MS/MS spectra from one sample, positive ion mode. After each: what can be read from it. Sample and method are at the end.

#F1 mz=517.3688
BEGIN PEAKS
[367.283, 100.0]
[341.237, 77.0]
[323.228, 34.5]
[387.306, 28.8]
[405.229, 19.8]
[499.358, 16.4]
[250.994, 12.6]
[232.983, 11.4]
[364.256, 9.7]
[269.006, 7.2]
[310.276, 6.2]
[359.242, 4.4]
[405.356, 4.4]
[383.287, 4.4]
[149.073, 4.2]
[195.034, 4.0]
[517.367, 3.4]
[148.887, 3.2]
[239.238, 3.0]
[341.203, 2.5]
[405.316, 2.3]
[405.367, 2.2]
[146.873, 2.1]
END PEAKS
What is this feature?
Ion formula probably C27H53N2O5S+. This scan alone may not settle the call. Confidence 0.56. Eluted at 191 s.
Annotated peaks: 310.276 C19H36NO2+ | 367.283 C22H39O4+ | 405.356 C23H49O5+ | 499.358 C27H51N2O4S+ (loss of H2O) | 517.367 precursor

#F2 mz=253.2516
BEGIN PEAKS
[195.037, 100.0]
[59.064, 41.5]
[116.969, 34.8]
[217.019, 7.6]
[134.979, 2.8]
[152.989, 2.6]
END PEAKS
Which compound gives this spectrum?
Ion formula probably C17H33O+. Possibly formed in the source. Some main peaks are unassigned, so the spectrum may be mixed. Eluted at 192 s.

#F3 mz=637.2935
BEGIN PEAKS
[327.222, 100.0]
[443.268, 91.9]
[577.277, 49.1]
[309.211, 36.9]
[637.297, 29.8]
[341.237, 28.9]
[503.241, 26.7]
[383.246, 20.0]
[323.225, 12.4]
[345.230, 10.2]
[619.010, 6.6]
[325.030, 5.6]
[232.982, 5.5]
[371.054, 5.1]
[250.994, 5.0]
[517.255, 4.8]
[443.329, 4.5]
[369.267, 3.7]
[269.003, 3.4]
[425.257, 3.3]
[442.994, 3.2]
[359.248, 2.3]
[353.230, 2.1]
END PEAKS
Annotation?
Ion formula probably C34H46NaO10+. This scan alone may not settle the call. Eluted at 193 s.

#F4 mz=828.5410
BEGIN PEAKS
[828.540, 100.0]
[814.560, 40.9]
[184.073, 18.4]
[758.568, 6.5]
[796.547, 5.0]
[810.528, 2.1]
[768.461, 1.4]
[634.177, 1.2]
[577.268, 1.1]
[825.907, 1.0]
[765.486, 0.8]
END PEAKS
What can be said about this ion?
Ion formula probably C44H79NO11P+. This scan alone may not settle the call. Eluted at 194 s.

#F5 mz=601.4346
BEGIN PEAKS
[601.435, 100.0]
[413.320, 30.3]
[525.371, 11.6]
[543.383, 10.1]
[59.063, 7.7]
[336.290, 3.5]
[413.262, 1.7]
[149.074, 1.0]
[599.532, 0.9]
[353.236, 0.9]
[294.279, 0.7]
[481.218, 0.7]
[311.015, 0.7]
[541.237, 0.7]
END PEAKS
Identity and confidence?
Tentative formulas, best first: C39H57N2O3+ (68% of fragment height). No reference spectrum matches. Eluted at 199 s.

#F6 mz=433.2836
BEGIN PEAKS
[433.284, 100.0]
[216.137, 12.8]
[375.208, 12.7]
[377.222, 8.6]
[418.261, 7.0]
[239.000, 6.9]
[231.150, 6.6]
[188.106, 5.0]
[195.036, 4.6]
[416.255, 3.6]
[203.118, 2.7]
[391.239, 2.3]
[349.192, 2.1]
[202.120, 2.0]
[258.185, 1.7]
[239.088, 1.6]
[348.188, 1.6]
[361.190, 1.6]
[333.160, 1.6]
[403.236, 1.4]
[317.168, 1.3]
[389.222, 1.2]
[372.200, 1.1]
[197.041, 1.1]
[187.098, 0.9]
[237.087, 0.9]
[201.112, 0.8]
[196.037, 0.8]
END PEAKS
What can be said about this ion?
[M+H]+ of C28H36N2O2; best candidate, uncertain: CCOc1ccc2c(c1)C(C)=CC(C)(C)N2c1cc(OCC)cc2c1NC(C)(C)C=C2C. Confidence 0.69. Eluted at 200 s.
Ranked candidates for C28H36N2O2 [M+H]+: CCOc1ccc2c(c1)C(C)=CC(C)(C)N2c1cc(OCC)cc2c1NC(C)(C)C=C2C: 69% | none of these: 31%
Annotated peaks: 188.106 C12H14NO+ | 203.118 C12H15N2O+ | 216.137 C14H18NO+ | 231.150 C14H19N2O+ | 258.185 C17H24NO+ | 333.160 C21H21N2O2+ | 349.192 C22H25N2O2+ (loss of C6H12) | 361.190 C23H25N2O2+ (loss of C5H12) | 375.208 C24H27N2O2+ (loss of C4H10) | 377.222 C24H29N2O2+ (loss of C4H8) | 389.222 C25H29N2O2+ (loss of C3H8) | 391.239 C25H31N2O2+ (loss of C3H6) | 418.261 C27H34N2O2+• | 433.284 precursor

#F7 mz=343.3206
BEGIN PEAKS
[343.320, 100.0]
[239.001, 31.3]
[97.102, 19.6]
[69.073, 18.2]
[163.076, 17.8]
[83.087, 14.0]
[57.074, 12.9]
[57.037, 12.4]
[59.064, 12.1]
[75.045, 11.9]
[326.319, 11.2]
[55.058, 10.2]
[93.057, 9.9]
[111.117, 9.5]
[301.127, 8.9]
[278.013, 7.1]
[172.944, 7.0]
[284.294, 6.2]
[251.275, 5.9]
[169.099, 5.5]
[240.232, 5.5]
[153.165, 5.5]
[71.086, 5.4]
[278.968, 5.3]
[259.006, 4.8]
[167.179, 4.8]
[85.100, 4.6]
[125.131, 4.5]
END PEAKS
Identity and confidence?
Ion formula C21H43O3+; adduct and structure open. Eluted at 208 s.

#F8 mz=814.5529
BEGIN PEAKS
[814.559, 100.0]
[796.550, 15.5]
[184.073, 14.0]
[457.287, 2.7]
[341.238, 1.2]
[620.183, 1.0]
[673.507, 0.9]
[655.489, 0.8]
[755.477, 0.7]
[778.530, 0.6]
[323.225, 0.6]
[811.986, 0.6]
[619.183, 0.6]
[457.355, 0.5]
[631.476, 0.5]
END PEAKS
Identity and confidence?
Likely the lipid PC 36:4;O2 (C44H80NO10P, [M+H]+). Confidence 0.71. Eluted at 220 s.
Annotated peaks: 184.073 C5H15NO4P+ | 796.550 C44H79NO9P+ (loss of H2O) | 814.559 precursor

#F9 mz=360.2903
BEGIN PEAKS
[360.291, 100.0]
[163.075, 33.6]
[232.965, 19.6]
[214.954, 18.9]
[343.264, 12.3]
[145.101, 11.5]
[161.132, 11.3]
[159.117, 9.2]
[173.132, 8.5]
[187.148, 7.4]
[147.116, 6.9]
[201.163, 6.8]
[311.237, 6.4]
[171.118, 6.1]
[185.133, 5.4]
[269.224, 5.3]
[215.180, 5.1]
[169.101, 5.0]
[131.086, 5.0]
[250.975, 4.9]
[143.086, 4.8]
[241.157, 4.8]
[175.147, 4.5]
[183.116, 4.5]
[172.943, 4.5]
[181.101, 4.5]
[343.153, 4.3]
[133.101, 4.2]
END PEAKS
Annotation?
Ion formula probably C23H38NO2+. This scan alone may not settle the call. Confidence 0.77. Eluted at 228 s.
Annotated peaks: 131.086 C10H11+ | 133.101 C10H13+ | 143.086 C11H11+ | 145.101 C11H13+ | 147.116 C11H15+ | 159.117 C12H15+ | 161.132 C12H17+ | 163.075 C10H11O2+ | 169.101 C13H13+ | 171.118 C13H15+ | 173.132 C13H17+ | 175.147 C13H19+ | 181.101 C14H13+ | 183.116 C14H15+ | 185.133 C14H17+ | 187.148 C14H19+ | 201.163 C15H21+ | 215.180 C16H23+ | 311.237 C22H31O+ (loss of CH7NO) | 343.264 C23H35O2+ (loss of NH3) | 360.291 precursor

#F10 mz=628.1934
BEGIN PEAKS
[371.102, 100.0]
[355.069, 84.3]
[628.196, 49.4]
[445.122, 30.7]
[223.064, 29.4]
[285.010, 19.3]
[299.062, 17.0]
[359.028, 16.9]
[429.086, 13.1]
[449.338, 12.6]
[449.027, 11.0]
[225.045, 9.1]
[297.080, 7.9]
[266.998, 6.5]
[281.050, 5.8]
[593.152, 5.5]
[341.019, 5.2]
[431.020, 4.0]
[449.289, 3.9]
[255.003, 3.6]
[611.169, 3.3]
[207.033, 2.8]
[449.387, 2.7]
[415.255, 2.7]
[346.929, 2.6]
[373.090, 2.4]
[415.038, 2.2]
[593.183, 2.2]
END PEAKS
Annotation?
Likely siloxane background ion. Confidence 0.95. Eluted at 236 s.

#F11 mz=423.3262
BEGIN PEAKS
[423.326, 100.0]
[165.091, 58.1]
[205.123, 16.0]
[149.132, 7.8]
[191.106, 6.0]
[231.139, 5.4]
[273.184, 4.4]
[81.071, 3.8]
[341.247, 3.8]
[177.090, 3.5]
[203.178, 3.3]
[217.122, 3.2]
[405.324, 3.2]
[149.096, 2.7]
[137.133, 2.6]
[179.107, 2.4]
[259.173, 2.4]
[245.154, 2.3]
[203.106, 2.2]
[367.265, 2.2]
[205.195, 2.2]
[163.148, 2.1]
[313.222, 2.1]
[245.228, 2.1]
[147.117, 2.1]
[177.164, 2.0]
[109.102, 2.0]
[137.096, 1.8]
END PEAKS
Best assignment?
Ion formula probably C29H43O2+. Class: Prenol lipids. Confidence 0.90. Eluted at 237 s.
Ranked candidates: Vatiquinone, CC(C)=CCCC(C)=CCCC(C)=CCCC(C)(O)CCC1=C(C)C(=O)C(C)=C(C)C1=O as [M+H-H2O]+: 25% | CC(C)=CCCC(C)=CC=CC(C)=CCCC1(C)CCc2c(C)c(O)c(C)c(C)c2O1 as [M+H]+: 17% | none of these: 58%
Annotated peaks: 137.133 C10H17+ | 149.096 C10H13O+ | 165.091 C10H13O2+ | 177.090 C11H13O2+ | 179.107 C11H15O2+ | 191.106 C12H15O2+ | 205.123 C13H17O2+ | 217.122 C14H17O2+ | 231.139 C15H19O2+ | 245.154 C16H21O2+ | 273.184 C18H25O2+ | 341.247 C23H33O2+ (loss of C6H10) | 423.326 precursor

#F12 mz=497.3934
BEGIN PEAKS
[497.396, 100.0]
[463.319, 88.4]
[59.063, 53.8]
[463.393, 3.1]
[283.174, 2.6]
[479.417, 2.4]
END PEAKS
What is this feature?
Ion formula C28H53N2O5+; adduct and structure open. This ion alone may not settle the call. Some main peaks are unassigned, so the spectrum may be mixed. Eluted at 239 s.

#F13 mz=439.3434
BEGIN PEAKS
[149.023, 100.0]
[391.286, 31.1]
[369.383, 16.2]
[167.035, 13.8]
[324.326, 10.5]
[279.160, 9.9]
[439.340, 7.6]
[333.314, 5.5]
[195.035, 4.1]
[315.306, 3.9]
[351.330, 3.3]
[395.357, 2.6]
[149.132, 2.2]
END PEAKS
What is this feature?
Ion formula probably C26H47O5+. This scan alone may not settle the call. Confidence 0.60. Eluted at 240 s.
Ranked candidates for C26H46O5 [M+H]+: CCCCCCCCCCCCCCCCCC=C1CC(CO)(COC(C)=O)OC1=O: 25% | none of these: 75%
Annotated peaks: 149.023 C8H5O3+ | 167.035 C8H7O4+ | 333.314 C23H41O+ | 391.286 C24H39O4+ (loss of C2H8O) | 439.340 precursor

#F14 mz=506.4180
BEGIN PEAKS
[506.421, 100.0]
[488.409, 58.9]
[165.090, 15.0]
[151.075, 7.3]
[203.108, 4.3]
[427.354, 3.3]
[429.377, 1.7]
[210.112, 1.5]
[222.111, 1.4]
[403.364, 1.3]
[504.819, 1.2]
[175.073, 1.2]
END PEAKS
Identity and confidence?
Ion formula probably C31H56NO4+. Confidence 0.59. Eluted at 243 s.
Annotated peaks: 151.075 C9H11O2+ | 165.090 C10H13O2+ | 203.108 C13H15O2+ | 488.409 C31H54NO3+ (loss of H2O) | 506.421 precursor

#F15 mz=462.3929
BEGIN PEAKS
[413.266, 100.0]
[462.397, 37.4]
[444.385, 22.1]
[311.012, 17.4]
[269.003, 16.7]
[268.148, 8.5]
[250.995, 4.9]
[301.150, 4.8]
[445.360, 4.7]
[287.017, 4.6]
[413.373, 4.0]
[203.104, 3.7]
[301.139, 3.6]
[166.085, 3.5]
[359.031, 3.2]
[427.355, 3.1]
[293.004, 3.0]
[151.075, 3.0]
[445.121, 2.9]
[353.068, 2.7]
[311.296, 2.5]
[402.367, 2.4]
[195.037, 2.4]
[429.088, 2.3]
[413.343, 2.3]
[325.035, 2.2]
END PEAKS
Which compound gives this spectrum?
Ion formula probably C29H52NO3+. This scan alone may not settle the call. Some main peaks are unassigned, so the spectrum may be mixed. Eluted at 247 s.

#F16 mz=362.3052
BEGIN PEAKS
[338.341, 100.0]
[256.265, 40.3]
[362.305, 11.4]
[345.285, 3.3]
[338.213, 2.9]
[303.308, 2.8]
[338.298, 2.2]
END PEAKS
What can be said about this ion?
Ion formula probably C23H40NO2+. Some main peaks are unassigned, so the spectrum may be mixed. Eluted at 250 s.

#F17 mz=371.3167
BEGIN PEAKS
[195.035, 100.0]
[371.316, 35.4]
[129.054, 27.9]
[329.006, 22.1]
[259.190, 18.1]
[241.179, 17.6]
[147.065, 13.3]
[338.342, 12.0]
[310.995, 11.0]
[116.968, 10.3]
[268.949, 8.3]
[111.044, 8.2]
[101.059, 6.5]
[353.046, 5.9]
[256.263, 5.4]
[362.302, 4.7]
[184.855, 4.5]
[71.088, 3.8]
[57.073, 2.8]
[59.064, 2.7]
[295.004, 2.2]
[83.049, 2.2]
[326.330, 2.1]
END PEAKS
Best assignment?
Ion formula probably C22H43O4+. This scan alone may not settle the call. Eluted at 251 s.

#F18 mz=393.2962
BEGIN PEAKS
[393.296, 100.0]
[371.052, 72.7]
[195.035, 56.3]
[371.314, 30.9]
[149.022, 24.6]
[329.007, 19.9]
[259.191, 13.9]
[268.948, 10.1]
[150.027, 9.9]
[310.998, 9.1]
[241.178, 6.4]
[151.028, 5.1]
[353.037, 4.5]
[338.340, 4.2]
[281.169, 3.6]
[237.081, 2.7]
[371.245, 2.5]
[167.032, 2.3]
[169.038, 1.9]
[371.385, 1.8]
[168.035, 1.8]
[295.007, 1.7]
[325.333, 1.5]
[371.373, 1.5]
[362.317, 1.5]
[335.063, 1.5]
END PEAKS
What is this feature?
Ion formula probably C22H42NaO4+. The call may need more than this one scan. Some main peaks are unassigned, so the spectrum may be mixed. Eluted at 251 s.

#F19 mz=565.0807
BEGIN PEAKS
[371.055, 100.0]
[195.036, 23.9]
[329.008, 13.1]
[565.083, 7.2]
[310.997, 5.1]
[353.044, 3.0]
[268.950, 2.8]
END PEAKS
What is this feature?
Tentative formulas, best first: C16H27N2O16P2+ (100% of fragment height). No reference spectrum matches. Eluted at 260 s.

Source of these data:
Sample origin: Rattus norvegicus
Study design: Rats received bilateral rotator cuff tears of the supraspinatus muscle. Muscle lipidomes were profiled at 0, 10, 30 and 60 days after surgery to follow changes over time.
Preparation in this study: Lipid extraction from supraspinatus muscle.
Sample: material: supraspinatus muscle; setting: left shoulder; health: rotator cuff tear; time: 30 days after surgery
Title: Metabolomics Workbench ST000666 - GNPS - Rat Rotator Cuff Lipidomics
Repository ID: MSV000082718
